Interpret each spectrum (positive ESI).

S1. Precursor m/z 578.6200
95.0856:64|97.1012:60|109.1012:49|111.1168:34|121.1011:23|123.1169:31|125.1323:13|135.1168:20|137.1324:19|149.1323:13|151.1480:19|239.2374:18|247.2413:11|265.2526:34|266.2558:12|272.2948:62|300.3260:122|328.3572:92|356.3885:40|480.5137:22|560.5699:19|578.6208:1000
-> Small ions: 151.1480 C11H19+, 149.1323 C11H17+, 137.1324 C10H17+, 135.1168 C10H15+, 125.1323 C9H17+, 123.1169 C9H15+, 121.1011 C9H13+, 111.1168 C8H15+, 109.1012 C8H13+, 97.1012 C7H13+, 95.0856 C7H11+. Tentative formulas, best first: C39H80NO+ (score 0.20, explains 93%). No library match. Retention time: 67.1 min.

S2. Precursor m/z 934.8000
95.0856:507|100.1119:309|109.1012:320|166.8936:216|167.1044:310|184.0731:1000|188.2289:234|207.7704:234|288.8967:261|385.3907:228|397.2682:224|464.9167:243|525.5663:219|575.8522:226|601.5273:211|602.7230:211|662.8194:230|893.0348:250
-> Small ions: 109.1012 C8H13+, 100.1119 C6H14N+, 95.0856 C7H11+. No formula scored well. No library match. Retention time: 66.6 min.

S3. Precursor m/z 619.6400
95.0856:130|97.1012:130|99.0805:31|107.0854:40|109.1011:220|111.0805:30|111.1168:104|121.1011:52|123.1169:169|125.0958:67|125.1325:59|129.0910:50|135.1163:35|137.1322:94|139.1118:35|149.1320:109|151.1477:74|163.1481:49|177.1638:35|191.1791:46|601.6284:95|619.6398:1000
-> C42H83O2+; most likely C42H82O2 as [M+H]+. No structure assigned. Retention time: 66.6 min.
Annotated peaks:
619.6398 C42H83O2+ (precursor)
601.6284 C42H81O+ (loss of H2O)
191.1791 C14H23+
177.1638 C13H21+
163.1481 C12H19+
151.1477 C11H19+
149.1320 C11H17+
139.1118 C9H15O+
137.1322 C10H17+
135.1163 C10H15+
129.0910 C7H13O2+
125.1325 C9H17+
125.0958 C8H13O+
123.1169 C9H15+
121.1011 C9H13+
111.1168 C8H15+
111.0805 C7H11O+
109.1011 C8H13+
107.0854 C8H11+
99.0805 C6H11O+
97.1012 C7H13+
95.0856 C7H11+

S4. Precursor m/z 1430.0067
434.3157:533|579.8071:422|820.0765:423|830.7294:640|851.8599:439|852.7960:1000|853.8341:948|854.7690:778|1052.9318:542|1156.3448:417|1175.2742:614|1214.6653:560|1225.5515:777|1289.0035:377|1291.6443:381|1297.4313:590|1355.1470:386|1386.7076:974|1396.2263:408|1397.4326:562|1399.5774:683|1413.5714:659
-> Best ion formula, uncertain: C79H147O17P2+. Another ion of the same compound would help confirm this. Some main peaks are unassigned, so the spectrum may be mixed. Retention time: 67.3 min.

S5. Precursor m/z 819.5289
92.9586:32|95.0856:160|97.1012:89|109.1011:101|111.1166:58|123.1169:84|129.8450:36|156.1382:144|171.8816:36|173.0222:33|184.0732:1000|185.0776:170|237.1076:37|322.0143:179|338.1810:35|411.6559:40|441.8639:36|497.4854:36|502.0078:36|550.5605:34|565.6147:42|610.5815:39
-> Small ions: 123.1169 C9H15+, 111.1166 C8H15+, 109.1011 C8H13+, 97.1012 C7H13+, 95.0856 C7H11+. No formula scored well. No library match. Retention time: 67.1 min.

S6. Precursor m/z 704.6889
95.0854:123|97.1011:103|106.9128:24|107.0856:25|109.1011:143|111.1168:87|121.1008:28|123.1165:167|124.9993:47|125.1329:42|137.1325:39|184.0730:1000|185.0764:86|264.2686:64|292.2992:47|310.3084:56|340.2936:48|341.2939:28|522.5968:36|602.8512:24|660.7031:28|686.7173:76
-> Small ions: 123.1165 C9H15+, 111.1168 C8H15+, 109.1011 C8H13+, 97.1011 C7H13+, 95.0854 C7H11+. No formula scored well. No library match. Retention time: 67.3 min.

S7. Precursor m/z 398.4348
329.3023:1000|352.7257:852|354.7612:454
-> Best ion formula, uncertain: C26H56NO+. Retention time: 66.5 min.

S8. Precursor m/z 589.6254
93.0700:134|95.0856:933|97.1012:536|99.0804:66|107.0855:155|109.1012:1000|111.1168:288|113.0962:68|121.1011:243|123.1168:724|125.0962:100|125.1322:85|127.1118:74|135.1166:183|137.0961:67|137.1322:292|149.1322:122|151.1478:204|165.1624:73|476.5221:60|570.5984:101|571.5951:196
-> Tentative formulas, best first: C41H81O+ (score 0.54, explains 89%). If right, neutral C41H80O, [M+H]+. Under C41H81O+: peaks explained: 151.1478 C11H19+, 149.1322 C11H17+, 137.1322 C10H17+, 135.1166 C10H15+, 127.1118 C8H15O+, 125.1322 C9H17+, 125.0962 C8H13O+, 123.1168 C9H15+, 121.1011 C9H13+, 113.0962 C7H13O+, 111.1168 C8H15+, 109.1012 C8H13+, 107.0855 C8H11+, 99.0804 C6H11O+, 97.1012 C7H13+, 95.0856 C7H11+, 93.0700 C7H9+. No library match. Retention time: 66.9 min.

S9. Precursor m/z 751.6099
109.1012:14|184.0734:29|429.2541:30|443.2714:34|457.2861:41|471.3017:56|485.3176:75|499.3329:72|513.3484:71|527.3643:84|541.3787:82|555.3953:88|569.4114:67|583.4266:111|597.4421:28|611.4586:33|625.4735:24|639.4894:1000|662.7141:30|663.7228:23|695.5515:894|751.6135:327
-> Neutral losses: C4H8 to 695.5515. Tentative formulas, best first: C42H89O6P2+ (score 0.12, explains 95%). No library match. Retention time: 67.2 min.

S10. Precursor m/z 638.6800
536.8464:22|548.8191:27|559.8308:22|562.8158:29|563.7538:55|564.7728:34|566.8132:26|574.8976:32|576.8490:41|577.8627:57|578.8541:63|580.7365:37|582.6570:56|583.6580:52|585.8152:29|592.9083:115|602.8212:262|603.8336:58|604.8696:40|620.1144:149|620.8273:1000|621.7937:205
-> Best ion formula, uncertain: C42H88NO2+. This scan alone may not settle the call. Retention time: 67.1 min.

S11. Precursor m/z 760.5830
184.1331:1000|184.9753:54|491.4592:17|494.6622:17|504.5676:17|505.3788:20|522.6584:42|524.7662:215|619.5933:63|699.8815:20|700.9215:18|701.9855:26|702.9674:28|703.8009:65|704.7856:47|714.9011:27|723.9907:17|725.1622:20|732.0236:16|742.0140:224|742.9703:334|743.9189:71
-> Probably PC 34:1, C42H82NO8P, as [M+H]+. Retention time: 67.3 min.
Annotated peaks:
184.1331 C10H18NO2+

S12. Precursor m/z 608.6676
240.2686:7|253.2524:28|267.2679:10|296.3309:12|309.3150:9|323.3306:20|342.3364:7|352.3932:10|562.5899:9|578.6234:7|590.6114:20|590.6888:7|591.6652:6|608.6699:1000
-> Best ion formula, uncertain: C41H86NO+. Retention time: 66.7 min.
Annotated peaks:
608.6699 C41H86NO+ (precursor)
578.6234 C39H80NO+ (loss of C2H6)
352.3932 C24H50N+
323.3306 C22H43O+
309.3150 C21H41O+
296.3309 C20H42N+
267.2679 C18H35O+
253.2524 C17H33O+
240.2686 C16H34N+

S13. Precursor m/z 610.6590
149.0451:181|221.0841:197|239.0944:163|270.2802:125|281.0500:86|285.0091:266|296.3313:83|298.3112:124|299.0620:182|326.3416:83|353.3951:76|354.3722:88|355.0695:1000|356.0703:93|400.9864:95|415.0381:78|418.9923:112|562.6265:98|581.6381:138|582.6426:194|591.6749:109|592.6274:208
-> Likely siloxane background ion. Retention time: 67.5 min.

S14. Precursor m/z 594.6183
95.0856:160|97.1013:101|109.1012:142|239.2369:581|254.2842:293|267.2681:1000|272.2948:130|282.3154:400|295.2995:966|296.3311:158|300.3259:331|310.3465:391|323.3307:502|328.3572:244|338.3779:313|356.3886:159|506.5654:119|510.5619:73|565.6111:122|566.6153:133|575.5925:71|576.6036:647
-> C39H80NO2+; most likely C39H79NO2 as [M+H]+. No structure assigned. Retention time: 66.6 min.
Annotated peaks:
576.6036 C39H78NO+ (loss of H2O)
510.5619 C34H72NO+ (loss of C5H8O)
506.5654 C35H72N+ (loss of C4H8O2)
356.3886 C23H50NO+
338.3779 C23H48N+
328.3572 C21H46NO+
323.3307 C22H43O+
310.3465 C21H44N+
300.3259 C19H42NO+
296.3311 C20H42N+
295.2995 C20H39O+
282.3154 C19H40N+
272.2948 C17H38NO+
267.2681 C18H35O+
254.2842 C17H36N+
239.2369 C16H31O+
109.1012 C8H13+
97.1013 C7H13+
95.0856 C7H11+

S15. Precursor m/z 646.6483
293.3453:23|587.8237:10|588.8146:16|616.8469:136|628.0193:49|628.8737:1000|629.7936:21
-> Likely inorganic or metal-containing ion. Retention time: 66.7 min.

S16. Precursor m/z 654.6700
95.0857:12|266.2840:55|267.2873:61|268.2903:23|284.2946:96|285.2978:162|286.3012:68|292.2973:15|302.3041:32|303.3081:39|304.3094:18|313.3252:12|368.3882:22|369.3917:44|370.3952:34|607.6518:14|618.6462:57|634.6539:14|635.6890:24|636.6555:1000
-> Likely inorganic or metal-containing ion. This scan alone may not settle the call. Retention time: 66.5 min.

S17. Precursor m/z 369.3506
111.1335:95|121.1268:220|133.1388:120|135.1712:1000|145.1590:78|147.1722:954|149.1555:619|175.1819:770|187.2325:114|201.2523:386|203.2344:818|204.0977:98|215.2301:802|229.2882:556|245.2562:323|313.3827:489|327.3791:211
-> The ion is C27H45+. This scan alone may not settle the call. Some main peaks are unassigned, so the spectrum may be mixed. Retention time: 66.9 min.

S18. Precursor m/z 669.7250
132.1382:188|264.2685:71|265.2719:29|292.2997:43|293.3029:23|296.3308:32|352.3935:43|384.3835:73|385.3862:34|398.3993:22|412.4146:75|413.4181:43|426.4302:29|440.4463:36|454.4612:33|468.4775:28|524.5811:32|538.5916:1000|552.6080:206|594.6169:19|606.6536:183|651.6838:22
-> Likely inorganic or metal-containing ion. This scan alone may not settle the call. Retention time: 67.3 min.

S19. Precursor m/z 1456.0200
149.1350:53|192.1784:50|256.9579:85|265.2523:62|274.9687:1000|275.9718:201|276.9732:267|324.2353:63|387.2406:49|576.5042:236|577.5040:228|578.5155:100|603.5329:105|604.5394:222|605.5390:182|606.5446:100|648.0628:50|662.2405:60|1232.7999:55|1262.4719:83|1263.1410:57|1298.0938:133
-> Best ion formula, uncertain: C81H149O17P2+. Another ion of the same compound would help confirm this. Retention time: 67.0 min.

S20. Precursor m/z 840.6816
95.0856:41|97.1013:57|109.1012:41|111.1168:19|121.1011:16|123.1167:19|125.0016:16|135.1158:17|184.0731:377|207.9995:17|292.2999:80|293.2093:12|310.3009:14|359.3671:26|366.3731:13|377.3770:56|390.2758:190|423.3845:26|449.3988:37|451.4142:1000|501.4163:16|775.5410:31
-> Tentatively the lipid PE O-44:3 (C49H94NO7P, [M+H]+). Retention time: 67.2 min.
Annotated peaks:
451.4142 C29H55O3+
390.2758 C20H41NO4P+
377.3770 C26H49O+
292.2999 C20H38N+
184.0731 C5H15NO4P+
109.1012 C8H13+
97.1013 C7H13+
95.0856 C7H11+

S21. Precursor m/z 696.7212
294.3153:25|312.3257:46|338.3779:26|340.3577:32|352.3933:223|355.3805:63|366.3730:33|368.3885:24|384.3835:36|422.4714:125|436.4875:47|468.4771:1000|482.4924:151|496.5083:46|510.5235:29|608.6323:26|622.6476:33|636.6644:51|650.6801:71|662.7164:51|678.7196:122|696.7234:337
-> Tentative formulas, best first: C45H94NO3+ (score 0.44, explains 94%). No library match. Retention time: 67.1 min.

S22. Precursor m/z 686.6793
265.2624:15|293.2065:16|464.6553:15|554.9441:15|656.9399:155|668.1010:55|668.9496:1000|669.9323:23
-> The ion is C46H88NO2+. This scan alone may not settle the call. Some main peaks are unassigned, so the spectrum may be mixed. Retention time: 67.3 min.

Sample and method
Sample origin: Homo sapiens
Mass spectrometer: LTQ Orbitrap Velos
Method: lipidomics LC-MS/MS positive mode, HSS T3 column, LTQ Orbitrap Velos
Treatment: icMERS-CoV infection
Material: primary human airway epithelial cells
Time: 36 h
Project: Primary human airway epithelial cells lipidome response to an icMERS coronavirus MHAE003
